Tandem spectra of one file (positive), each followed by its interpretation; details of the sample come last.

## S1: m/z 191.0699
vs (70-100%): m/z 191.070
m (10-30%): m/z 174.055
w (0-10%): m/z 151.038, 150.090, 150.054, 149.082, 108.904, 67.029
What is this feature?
Tentative composition C11H11O3+. This ion alone may not settle the call. Retention time: 646 s.

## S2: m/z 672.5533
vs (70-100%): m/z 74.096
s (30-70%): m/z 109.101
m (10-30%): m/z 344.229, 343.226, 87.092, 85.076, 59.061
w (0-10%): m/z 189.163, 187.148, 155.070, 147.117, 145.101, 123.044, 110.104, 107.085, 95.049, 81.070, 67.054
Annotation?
By mass alone: 155.070 C8H11O3+, 147.117 C11H15+, 123.044 C7H7O2+, 109.101 C8H13+, 95.049 C6H7O+, 87.092 C4H11N2+, 85.076 C4H9N2+, 81.070 C6H9+, 74.096 C4H12N+, 67.054 C5H7+, 59.061 C2H7N2+. Retention time: 646 s.

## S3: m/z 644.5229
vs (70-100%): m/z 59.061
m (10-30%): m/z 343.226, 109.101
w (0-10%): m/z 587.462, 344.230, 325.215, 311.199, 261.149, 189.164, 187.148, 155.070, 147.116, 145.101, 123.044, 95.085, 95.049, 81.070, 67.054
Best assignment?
C40H70NO5+; most likely C40H66O5 as [M+NH4]+. No structure assigned. Much of the strong signal is not assigned to this ion. Retention time: 647 s.

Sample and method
Source: Alternaria
MS platform: Q Exactive
Study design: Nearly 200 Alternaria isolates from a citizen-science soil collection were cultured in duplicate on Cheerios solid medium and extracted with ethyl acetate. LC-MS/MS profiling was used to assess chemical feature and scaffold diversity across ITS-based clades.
Extract: ethyl acetate
Time: 3 weeks
Method: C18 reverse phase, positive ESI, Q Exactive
Material: fungal culture extract
Project: Chemical and Genetic Fungal Diversity
